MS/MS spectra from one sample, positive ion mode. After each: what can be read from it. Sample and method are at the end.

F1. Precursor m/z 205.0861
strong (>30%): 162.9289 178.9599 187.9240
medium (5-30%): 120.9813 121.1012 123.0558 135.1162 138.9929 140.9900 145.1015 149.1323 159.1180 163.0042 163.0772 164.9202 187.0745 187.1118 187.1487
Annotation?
Ion formula probably C12H13O3+. This spectrum alone may not be enough to confirm it. Eluted at 6.9 min.

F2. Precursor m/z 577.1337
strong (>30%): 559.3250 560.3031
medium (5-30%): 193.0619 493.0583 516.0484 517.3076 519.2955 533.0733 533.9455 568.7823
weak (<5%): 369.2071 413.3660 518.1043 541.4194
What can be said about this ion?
Ion formula probably C30H25O12+. Eluted at 8.8 min.

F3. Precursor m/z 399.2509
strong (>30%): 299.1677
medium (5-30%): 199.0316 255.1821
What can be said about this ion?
Ion formula probably C18H40O7P+. Much of the strong signal is not assigned to this ion. Eluted at 7.5 min.

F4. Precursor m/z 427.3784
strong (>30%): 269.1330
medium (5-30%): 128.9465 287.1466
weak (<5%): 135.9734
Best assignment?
The ion is C26H51O4+. This scan alone may not settle the call. Much of the strong signal is not assigned to this ion. Eluted at 3.5 min.

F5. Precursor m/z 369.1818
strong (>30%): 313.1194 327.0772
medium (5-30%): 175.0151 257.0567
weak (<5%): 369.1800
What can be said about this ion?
Ion formula probably C21H25N2O4+. Estimated probability 0.73. Eluted at 9.2 min.
Fragment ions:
257.0567: C13H9N2O4+ (loss of C8H16)
313.1194: C17H17N2O4+ (loss of C4H8)
369.1800: C21H25N2O4+ (precursor)

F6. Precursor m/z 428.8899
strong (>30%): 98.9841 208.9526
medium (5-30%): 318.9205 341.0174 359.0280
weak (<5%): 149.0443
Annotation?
Likely Tris(1,3-dichloro-2-propyl) phosphate, O=P(OC(CCl)CCl)(OC(CCl)CCl)OC(CCl)CCl or a close isomer (C9H15Cl6O4P, [M+H]+). Class: Organic phosphoric acids and derivatives. Estimated probability 0.77. Eluted at 9.4 min.
Candidates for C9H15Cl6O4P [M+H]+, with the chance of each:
Tris(1,3-dichloro-2-propyl) phosphate, O=P(OC(CCl)CCl)(OC(CCl)CCl)OC(CCl)CCl 0.40
none of these 0.60
Fragment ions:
208.9526: C3H8Cl2O4P+

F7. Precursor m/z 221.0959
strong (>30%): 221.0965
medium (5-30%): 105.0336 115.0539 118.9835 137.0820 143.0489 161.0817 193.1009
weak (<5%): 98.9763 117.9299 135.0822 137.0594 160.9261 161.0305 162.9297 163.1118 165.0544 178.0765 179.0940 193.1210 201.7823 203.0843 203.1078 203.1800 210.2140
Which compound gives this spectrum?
Likely formula C16H12O ([M+H]+, ion C16H13O+). Eluted at 7.7 min.

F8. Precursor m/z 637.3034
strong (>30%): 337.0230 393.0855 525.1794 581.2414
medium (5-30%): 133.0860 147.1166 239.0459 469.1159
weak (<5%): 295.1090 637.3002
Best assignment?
Tentatively CC(C)(C)c1ccc(OP2(=O)OCC3(CO2)COP(=O)(Oc2ccc(C(C)(C)C)cc2C(C)(C)C)OC3)c(C(C)(C)C)c1 or a related isomer (C33H50O8P2, [M+H]+). Class: Organic phosphoric acids and derivatives. Estimated probability 0.50. Eluted at 3.1 min.
Candidates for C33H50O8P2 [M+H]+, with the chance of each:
CC(C)(C)c1ccc(OP2(=O)OCC3(CO2)COP(=O)(Oc2ccc(C(C)(C)C)cc2C(C)(C)C)OC3)c(C(C)(C)C)c1 0.38
none of these 0.62
Fragment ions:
147.1166: C11H15+
239.0459: C11H12O4P+
295.1090: C15H20O4P+
337.0230: C11H15O8P2+
393.0855: C15H23O8P2+
469.1159: C21H27O8P2+ (loss of C12H24)
525.1794: C25H35O8P2+ (loss of C8H16)
581.2414: C29H43O8P2+ (loss of C4H8)
637.3002: C33H51O8P2+ (precursor)

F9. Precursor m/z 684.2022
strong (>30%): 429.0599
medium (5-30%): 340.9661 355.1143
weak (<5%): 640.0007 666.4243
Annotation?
Likely siloxane background ion. This scan alone may not settle the call. Estimated probability 0.93. Eluted at 6.7 min.

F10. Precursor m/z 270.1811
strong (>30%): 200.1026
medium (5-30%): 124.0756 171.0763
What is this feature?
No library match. Formula candidates: C13H24N3O3+, score 0.80. If right, neutral C13H23N3O3, [M+H]+. Assuming C13H24N3O3+: fragment formulas: 200.1026 C8H14N3O3+, 171.0763 C7H11N2O3+, 124.0756 C7H10NO+. Eluted at 3.8 min.

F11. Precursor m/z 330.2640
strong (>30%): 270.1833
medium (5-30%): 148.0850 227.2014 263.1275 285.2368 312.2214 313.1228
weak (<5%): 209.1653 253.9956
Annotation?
Ion formula probably C18H36NO4+. Estimated probability 0.80. Eluted at 3.1 min.
Fragment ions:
227.2014: C14H27O2+ (loss of C4H9NO2)

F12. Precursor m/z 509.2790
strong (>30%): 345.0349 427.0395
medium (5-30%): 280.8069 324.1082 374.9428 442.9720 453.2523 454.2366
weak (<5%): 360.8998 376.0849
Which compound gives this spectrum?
Ion formula probably C29H43NaO4P+. Another ion of the same compound would help confirm this. Eluted at 3.1 min.

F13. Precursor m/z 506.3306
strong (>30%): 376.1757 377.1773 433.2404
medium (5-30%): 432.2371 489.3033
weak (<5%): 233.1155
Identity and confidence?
Ion formula probably C29H47NO4P+. What was isolated is the M+2 isotope of that ion. Eluted at 2.7 min.

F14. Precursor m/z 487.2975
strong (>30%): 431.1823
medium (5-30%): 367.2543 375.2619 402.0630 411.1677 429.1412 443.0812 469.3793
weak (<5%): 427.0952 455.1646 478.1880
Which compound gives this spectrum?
The ion is C29H44O4P+. This scan alone may not settle the call. Much of the strong signal is not assigned to this ion. Eluted at 5.2 min.

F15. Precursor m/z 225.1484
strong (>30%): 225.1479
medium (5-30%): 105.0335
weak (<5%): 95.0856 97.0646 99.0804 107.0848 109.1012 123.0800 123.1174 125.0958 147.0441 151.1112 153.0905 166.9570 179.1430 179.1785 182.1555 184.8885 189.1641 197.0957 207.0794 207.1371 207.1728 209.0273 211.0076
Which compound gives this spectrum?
Likely formula C13H20O3 ([M+H]+, ion C13H21O3+). Estimated probability 0.83. Eluted at 6.8 min.
Candidates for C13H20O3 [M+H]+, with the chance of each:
Furfuryl octanoate, CCCCCCCC(=O)OCc1ccco1 0.15
none of these 0.85
Fragment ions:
95.0856: C7H11+ (loss of C6H10O3)
97.0646: C6H9O+ (loss of C7H12O2)
99.0804: C6H11O+ (loss of C7H10O2)
105.0335: C7H5O+ (loss of C6H16O2)
107.0848: C8H11+ (loss of C5H10O3)
109.1012: C8H13+ (loss of C5H8O3)
123.0800: C8H11O+ (loss of C5H10O2)
123.1174: C9H15+ (loss of C4H6O3)
125.0958: C8H13O+ (loss of C5H8O2)
151.1112: C10H15O+ (loss of C3H6O2)
153.0905: C9H13O2+ (loss of C4H8O)
179.1430: C12H19O+ (loss of CH2O2)
207.1371: C13H19O2+ (loss of H2O)
225.1479: C13H21O3+ (precursor)

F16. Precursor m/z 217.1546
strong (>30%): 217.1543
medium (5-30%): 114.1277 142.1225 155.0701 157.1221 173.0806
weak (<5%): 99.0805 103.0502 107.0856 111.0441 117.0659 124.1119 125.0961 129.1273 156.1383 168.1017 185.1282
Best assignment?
Ion formula probably C10H21N2O3+. Estimated probability 0.69. Eluted at 4.5 min.
Fragment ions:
99.0805: C6H11O+ (loss of C4H10N2O2)
103.0502: C3H7N2O2+ (loss of C7H14O)
107.0856: C8H11+ (loss of C2H10N2O3)
111.0441: C6H7O2+ (loss of C4H14N2O)
114.1277: C7H16N+ (loss of C3H5NO3)
117.0659: C4H9N2O2+ (loss of C6H12O)
124.1119: C8H14N+ (loss of C2H7NO3)
125.0961: C8H13O+ (loss of C2H8N2O2)
129.1273: C8H17O+ (loss of C2H4N2O2)
142.1225: C8H16NO+ (loss of C2H5NO2)
156.1383: C9H18NO+ (loss of CH3NO2)
157.1221: C9H17O2+ (loss of CH4N2O)
168.1017: C9H14NO2+ (loss of CH7NO)
185.1282: C9H17N2O2+ (loss of CH4O)
217.1543: C10H21N2O3+ (precursor)

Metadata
Sample origin: Homo sapiens
Acquired on: LTQ Orbitrap Velos
Preparation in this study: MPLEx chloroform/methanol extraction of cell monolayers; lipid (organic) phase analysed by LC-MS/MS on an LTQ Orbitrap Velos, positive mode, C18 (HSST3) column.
Sample metadata: strain: Calu-3; method: lipidomics LC-MS/MS, positive mode, C18 column, LTQ Orbitrap Velos; material: cultured lung cells, lipid extract; extract: MPLEx chloroform/methanol, organic phase (lipids); treatment: pandemic H1N1 influenza virus (Cal04); time: 24 h
Data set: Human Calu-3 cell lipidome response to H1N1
Keywords: omics, lipidomics, H7N9
MassIVE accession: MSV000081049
